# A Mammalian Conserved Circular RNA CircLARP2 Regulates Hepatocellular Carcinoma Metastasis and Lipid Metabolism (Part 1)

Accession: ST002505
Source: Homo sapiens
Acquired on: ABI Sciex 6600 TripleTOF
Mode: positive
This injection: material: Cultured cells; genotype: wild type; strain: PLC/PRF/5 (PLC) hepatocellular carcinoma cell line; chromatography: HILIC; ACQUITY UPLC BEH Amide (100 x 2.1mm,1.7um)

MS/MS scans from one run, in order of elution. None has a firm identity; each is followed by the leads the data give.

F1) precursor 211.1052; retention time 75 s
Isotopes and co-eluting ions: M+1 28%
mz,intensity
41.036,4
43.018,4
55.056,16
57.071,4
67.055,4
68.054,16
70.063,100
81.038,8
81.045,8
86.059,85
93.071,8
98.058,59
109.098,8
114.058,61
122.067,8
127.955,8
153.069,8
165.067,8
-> Ion formula C10H15N2O3+; adduct and structure open. This scan alone may not settle the call.

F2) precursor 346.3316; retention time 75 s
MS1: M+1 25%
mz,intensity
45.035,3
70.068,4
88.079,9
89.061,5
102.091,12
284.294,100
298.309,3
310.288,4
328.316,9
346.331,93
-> [M+H]+ of C20H43NO3; a weak lead is 2-[2-(2-hydroxyethoxy)ethyl-tetradecylamino]ethanol, CCCCCCCCCCCCCCN(CCO)CCOCCO or something close to it. Likely class: Organonitrogen compounds. This scan alone may not settle the call.
Candidates for C20H43NO3 [M+H]+, with the chance of each: 2-[2-(2-hydroxyethoxy)ethyl-tetradecylamino]ethanol, CCCCCCCCCCCCCCN(CCO)CCOCCO (0.60); not listed (0.40)

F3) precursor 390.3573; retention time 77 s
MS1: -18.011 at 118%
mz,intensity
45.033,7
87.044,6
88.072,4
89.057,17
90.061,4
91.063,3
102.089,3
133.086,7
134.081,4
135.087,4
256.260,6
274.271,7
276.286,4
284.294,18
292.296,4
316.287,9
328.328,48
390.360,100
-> Small ions: 134.081 C5H12NO3+, 87.044 C4H7O2+, 45.033 C2H5O+. No confident formula. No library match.

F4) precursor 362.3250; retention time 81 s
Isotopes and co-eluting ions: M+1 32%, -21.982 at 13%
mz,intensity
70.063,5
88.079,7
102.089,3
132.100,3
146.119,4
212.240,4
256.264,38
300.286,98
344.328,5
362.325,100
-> Ion formula C20H44NO4+; adduct and structure open. This scan alone may not settle the call.

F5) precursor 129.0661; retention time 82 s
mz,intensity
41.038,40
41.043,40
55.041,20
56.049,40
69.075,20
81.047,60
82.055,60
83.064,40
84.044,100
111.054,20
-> Mass differences fit CH3NO to 84.044. Ion formula C5H9N2O2+; adduct and structure open. The spectrum may be mixed.

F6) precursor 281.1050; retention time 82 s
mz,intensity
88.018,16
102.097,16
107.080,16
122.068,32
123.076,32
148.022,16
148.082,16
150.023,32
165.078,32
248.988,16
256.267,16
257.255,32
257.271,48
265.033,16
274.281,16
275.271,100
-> Tentative composition C12H17N4O2S+. This scan alone may not settle the call. Some main peaks are unassigned, so the spectrum may be mixed. The spectrum may be mixed.

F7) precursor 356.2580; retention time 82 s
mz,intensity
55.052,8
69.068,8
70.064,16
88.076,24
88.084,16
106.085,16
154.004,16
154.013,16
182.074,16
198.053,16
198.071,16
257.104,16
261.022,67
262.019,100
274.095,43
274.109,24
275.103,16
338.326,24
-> Small ions: 106.085 C4H12NO2+, 88.076 C4H10NO+, 70.064 C4H8N+. Often a marker: 70.064 (proline immonium); isomers are possible. No confident formula. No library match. The spectrum may be mixed.

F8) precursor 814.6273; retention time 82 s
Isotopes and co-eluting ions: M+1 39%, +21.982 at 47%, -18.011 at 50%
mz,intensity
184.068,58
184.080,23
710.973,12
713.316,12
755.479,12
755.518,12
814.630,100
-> Tentative composition C46H89NO8P+.

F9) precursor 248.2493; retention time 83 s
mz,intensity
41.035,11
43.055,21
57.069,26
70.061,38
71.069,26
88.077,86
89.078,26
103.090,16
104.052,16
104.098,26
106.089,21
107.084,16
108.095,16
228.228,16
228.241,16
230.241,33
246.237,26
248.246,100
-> Tentative composition C14H32NO2+. The selected precursor is its M+2 isotope peak.

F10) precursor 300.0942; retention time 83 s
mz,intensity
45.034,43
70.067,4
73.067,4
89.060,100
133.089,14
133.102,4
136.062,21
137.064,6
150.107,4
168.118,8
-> Small ions: 89.060 C4H9O2+, 45.034 C2H5O+. Often a marker: 89.060 (polyethylene glycol unit); isomers are possible. No confident formula. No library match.

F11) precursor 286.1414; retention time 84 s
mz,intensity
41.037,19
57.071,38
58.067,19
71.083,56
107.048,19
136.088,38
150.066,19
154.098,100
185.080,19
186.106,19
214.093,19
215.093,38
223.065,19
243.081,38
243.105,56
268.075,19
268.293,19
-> Mass differences fit C5H8O4 to 154.098. Small ions: 57.071 C4H9+, 41.037 C3H5+. No confident formula. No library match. The spectrum may be mixed.

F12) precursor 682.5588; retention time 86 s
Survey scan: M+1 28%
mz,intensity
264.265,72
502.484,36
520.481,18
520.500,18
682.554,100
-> Tentative composition C40H76NO7+.

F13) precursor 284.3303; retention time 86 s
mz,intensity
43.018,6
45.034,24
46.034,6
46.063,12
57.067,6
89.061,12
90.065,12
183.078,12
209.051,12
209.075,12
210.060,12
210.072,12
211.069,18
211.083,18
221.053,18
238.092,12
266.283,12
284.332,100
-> Small ions: 45.034 C2H5O+, 43.018 C2H3O+. No confident formula. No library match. The spectrum may be mixed.

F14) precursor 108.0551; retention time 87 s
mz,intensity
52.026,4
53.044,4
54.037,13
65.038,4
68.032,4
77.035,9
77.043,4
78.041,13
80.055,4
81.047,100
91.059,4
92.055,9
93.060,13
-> Tentative composition C5H6N3+. This ion alone may not settle the call. Some main peaks are unassigned, so the spectrum may be mixed.

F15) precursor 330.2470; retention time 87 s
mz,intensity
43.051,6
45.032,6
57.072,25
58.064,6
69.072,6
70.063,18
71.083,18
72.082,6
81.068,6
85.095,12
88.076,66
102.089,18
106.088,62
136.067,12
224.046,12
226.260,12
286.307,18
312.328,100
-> Small ions: 88.076 C4H10NO+, 58.064 C3H8N+, 45.032 C2H5O+. No confident formula. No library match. The spectrum may be mixed.

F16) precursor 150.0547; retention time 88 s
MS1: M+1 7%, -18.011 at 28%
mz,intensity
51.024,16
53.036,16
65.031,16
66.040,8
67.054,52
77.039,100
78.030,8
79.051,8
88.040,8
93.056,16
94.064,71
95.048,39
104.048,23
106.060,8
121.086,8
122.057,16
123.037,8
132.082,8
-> Mass differences fit CH2O2 to 104.048. [M+H-H2O]+ of C8H9NO3; a weak lead is Pyridoxal, Cc1ncc(CO)c(C=O)c1O or something close to it.
Candidates for C8H9NO3 [M+H-H2O]+, with the chance of each: Pyridoxal, Cc1ncc(CO)c(C=O)c1O (0.42); not listed (0.58)

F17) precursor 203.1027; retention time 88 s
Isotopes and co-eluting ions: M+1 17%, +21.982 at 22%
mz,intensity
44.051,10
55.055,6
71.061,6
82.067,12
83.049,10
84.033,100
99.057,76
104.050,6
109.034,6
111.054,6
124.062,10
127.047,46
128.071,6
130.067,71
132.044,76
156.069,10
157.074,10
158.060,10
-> Tentative composition C8H15N2O4+. This spectrum alone may not be enough to confirm it. Some main peaks are unassigned, so the spectrum may be mixed.

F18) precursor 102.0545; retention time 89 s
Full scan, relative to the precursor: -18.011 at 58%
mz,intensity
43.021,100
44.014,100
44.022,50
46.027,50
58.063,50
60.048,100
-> Tentative composition C4H8NO2+. This scan alone may not settle the call. Some main peaks are unassigned, so the spectrum may be mixed.

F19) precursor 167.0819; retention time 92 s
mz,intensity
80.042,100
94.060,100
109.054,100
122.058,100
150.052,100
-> Tentative composition C8H11N2O2+. This scan alone may not settle the call. Some main peaks are unassigned, so the spectrum may be mixed.

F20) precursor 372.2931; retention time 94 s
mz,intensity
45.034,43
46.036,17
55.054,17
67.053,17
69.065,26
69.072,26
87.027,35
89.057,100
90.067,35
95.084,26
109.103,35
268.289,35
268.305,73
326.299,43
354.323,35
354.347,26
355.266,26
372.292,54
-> Tentative composition C21H42NO2S+. This spectrum alone may not be enough to confirm it. The spectrum may be mixed.

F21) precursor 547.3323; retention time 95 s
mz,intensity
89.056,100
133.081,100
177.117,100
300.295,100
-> Tentative composition C24H51O13+. Some main peaks are unassigned, so the spectrum may be mixed.

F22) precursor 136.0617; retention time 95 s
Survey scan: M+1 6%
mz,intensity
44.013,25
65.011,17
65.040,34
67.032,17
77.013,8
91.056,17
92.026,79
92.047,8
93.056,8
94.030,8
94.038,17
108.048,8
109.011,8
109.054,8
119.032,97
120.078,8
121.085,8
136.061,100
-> Ion formula C5H6N5+; adduct and structure open.

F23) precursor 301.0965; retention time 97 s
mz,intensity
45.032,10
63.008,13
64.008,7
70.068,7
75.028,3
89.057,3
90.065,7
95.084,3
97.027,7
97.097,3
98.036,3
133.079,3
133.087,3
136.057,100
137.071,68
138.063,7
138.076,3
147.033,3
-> Small ions: 45.032 C2H5O+. Formula candidates: C11H17N4O4S+ 0.08. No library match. The spectrum may be mixed.

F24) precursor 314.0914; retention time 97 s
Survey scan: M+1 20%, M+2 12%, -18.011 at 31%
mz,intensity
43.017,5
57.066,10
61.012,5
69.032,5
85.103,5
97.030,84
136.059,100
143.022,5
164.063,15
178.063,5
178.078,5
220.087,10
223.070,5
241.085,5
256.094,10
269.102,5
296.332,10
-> [M+H]+ of C11H15N5O4S; best candidate, uncertain: 5'-Deoxy-5'-(methylsulfinyl)adenosine, C[S+]([O-])CC1OC(n2cnc3c(N)ncnc32)C(O)C1O. Likely class: 5'-deoxyribonucleosides.
Candidates for C11H15N5O4S [M+H]+, with the chance of each: 5'-Deoxy-5'-(methylsulfinyl)adenosine, C[S+]([O-])CC1OC(n2cnc3c(N)ncnc32)C(O)C1O (0.67); not listed (0.33)

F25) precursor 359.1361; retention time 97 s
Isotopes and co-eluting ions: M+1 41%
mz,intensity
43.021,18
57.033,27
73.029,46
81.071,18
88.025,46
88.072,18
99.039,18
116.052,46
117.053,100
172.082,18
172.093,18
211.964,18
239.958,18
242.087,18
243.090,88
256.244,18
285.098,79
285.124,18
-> Likely formula C17H18N4O5 ([M+H]+, ion C17H19N4O5+). This scan alone may not settle the call.
Candidates, with the chance of each: CC(=O)C(O)C(O)Cn1c2nc(=O)[nH]c(=O)c-2nc2cc(C)c(C)cc21 as [M+H]+ (0.12); Cc1cc2nc3c(=O)[nH]c(=O)nc-3n(CC3OCC(O)C3O)c2cc1C as [M+H]+ (0.11); Riboflavin, Cc1cc2nc3c(=O)[nH]c(=O)nc-3n(CC(O)C(O)C(O)CO)c2cc1C as [M+H-H2O]+ (0.04); Cc1cc2nc3c(=O)[nH]c(=O)nc-3n(CC(O)C3COCO3)c2cc1C as [M+H]+ (0.03); not listed (0.70)
